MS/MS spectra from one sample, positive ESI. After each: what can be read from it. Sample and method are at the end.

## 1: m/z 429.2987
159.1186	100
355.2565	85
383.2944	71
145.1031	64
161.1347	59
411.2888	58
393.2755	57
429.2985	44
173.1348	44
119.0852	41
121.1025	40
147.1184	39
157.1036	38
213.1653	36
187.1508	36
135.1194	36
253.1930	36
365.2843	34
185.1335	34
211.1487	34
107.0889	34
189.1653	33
Ion formula C27H41O4+; adduct and structure open. tR 5.5 min.

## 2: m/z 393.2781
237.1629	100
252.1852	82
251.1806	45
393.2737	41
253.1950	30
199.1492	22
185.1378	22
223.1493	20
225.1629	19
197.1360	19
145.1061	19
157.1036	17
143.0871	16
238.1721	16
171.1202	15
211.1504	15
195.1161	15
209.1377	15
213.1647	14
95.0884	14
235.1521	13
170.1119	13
Tentative composition C27H37O2+. May be an in-source fragment. tR 5.5 min.
Peak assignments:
  253.1950 C19H25+
  251.1806 C19H23+
  237.1629 C18H21+
  225.1629 C17H21+
  223.1493 C17H19+
  213.1647 C16H21+
  211.1504 C16H19+
  199.1492 C15H19+
  195.1161 C15H15+
  143.0871 C11H11+

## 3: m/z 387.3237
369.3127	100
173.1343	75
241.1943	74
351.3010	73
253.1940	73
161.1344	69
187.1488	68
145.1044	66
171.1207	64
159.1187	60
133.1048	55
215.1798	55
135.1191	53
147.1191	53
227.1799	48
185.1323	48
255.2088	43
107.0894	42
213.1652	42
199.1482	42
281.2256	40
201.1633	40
Ion formula C26H43O2+; adduct and structure open. This scan alone may not settle the call. tR 5.6 min.

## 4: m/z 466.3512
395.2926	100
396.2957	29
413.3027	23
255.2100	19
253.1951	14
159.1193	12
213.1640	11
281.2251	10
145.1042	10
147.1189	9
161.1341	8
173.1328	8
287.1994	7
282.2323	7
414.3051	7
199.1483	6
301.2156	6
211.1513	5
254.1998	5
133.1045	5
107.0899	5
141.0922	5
Ion C27H48NO5+, likely [M+NH4]+ of C27H44O5; structure open. Likely class: Steroids and steroid derivatives. tR 5.7 min.
Peak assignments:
  413.3027 C27H41O3+
  395.2926 C27H39O2+
  255.2100 C19H27+
  253.1951 C19H25+
  213.1640 C16H21+
  199.1483 C15H19+
  173.1328 C13H17+
  161.1341 C12H17+
  141.0922 C8H13O2+
Chance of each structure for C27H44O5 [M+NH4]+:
  CC(=CCCC(C)C1CCC2C3C(O)CC4CC(O)CCC4(C)C3CC(O)C12C)C(=O)O: 31%
  C=CCC1C(O)C2C(CC(O)C3(C)C(C(C)CCC(=O)O)CCC23)C2(C)CCC(O)CC12: 7%
  other: 62%

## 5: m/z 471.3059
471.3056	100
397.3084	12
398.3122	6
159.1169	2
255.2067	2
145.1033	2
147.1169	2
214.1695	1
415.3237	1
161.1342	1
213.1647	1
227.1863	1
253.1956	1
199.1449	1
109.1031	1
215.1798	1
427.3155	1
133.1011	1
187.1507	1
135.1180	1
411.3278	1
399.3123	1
Tentative composition C27H44NaO5+. Another ion of the same compound would help confirm this. tR 5.9 min.
Peak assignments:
  471.3056 precursor
  397.3084 C25H42NaO2+
  215.1798 C16H23+
  213.1647 C16H21+
  161.1342 C12H17+
  159.1169 C12H15+
  147.1169 C11H15+
  135.1180 C10H15+
  133.1011 C10H13+

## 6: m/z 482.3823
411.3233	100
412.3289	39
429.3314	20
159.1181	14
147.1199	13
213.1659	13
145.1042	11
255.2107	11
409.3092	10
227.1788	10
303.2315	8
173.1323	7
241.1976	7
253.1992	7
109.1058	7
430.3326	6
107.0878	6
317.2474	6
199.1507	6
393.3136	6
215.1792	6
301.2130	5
Tentative composition C28H52NO5+. Another ion of the same compound would help confirm this. tR 5.9 min.

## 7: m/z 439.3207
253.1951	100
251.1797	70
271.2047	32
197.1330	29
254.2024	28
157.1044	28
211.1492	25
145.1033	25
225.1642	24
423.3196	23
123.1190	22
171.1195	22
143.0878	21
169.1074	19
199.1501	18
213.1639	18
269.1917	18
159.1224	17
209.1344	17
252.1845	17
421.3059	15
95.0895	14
Tentative composition C29H43O3+. tR 6.0 min.
Peak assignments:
  271.2047 C19H27O+
  269.1917 C19H25O+
  253.1951 C19H25+
  251.1797 C19H23+
  225.1642 C17H21+
  213.1639 C16H21+
  211.1492 C16H19+
  209.1344 C16H17+
  199.1501 C15H19+
  197.1330 C15H17+

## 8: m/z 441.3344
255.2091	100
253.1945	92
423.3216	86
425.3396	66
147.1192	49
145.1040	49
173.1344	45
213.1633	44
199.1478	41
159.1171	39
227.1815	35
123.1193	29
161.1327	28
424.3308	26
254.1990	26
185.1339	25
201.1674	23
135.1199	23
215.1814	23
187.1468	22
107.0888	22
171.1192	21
Tentative composition C29H45O3+. tR 6.0 min.

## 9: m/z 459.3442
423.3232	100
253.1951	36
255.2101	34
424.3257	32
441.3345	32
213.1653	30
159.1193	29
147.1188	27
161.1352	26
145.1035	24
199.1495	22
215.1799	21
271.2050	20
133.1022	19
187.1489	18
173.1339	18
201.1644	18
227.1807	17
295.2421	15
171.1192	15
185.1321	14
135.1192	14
Ion formula C29H47O4+; adduct and structure open. Likely class: Steroids and steroid derivatives. tR 6.1 min.
Peak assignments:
  441.3345 C29H45O3+
  295.2421 C22H31+
  271.2050 C19H27O+
  255.2101 C19H27+
  253.1951 C19H25+
  227.1807 C17H23+
  215.1799 C16H23+
  213.1653 C16H21+
  201.1644 C15H21+
  199.1495 C15H19+
  187.1489 C14H19+
  185.1321 C14H17+
  173.1339 C13H17+
  147.1188 C11H15+
  133.1022 C10H13+

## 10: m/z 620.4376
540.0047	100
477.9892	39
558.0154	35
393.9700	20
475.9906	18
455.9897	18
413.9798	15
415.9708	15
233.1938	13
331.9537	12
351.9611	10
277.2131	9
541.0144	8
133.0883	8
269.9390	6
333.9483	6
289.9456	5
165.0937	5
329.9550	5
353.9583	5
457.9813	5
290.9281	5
Ion formula C32H62NO10+; adduct and structure open. This scan alone may not settle the call. Much of the strong signal is not assigned to this ion. tR 6.2 min.

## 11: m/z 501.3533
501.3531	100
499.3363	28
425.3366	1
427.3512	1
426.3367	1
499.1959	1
Ranked ion formulas (unconfirmed): C26H49N2O7+ 0.13. tR 6.2 min.

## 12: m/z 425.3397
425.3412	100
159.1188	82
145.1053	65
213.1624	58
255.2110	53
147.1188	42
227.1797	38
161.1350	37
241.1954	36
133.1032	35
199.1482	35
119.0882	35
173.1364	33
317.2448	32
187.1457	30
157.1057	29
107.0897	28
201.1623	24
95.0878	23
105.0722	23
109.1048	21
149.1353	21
Tentative composition C29H45O2+. Another ion of the same compound would help confirm this. tR 6.3 min.

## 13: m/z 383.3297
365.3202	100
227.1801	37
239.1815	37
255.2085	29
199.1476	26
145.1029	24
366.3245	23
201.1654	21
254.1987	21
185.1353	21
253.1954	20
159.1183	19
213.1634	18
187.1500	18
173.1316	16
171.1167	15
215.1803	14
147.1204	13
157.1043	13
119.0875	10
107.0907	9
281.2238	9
Ion C27H43O+, likely [M+H-2H2O]+ of C27H46O3; structure open. Likely class: Steroids and steroid derivatives. tR 7.0 min.
Peak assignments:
  365.3202 C27H41+
  253.1954 C19H25+
  239.1815 C18H23+
  227.1801 C17H23+
  215.1803 C16H23+
  213.1634 C16H21+
  201.1654 C15H21+
  199.1476 C15H19+
  187.1500 C14H19+
  173.1316 C13H17+
  171.1167 C13H15+
  159.1183 C12H15+
  145.1029 C11H13+

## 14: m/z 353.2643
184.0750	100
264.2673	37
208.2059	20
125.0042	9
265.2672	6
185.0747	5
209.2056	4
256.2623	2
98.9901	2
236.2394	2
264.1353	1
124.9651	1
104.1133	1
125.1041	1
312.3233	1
Ranked ion formulas (unconfirmed): C20H37N2OS+ 0.10. tR 7.1 min.

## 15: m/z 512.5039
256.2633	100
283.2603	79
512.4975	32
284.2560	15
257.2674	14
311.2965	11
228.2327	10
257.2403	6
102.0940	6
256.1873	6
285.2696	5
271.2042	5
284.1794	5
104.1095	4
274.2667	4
Ion formula C32H66NO3+; adduct and structure open. This scan alone may not settle the call. tR 7.5 min.
Peak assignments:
  311.2965 C20H39O2+
  256.2633 C16H34NO+
  228.2327 C14H30NO+

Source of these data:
Source given for the study: animalia
Instrument: maXis
Preparation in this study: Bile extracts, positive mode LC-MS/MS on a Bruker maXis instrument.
Method: positive mode LC-MS/MS, maXis
Material: bile
Title: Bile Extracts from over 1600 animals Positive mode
Tags: Bile Acids, Animals, Bile Salts
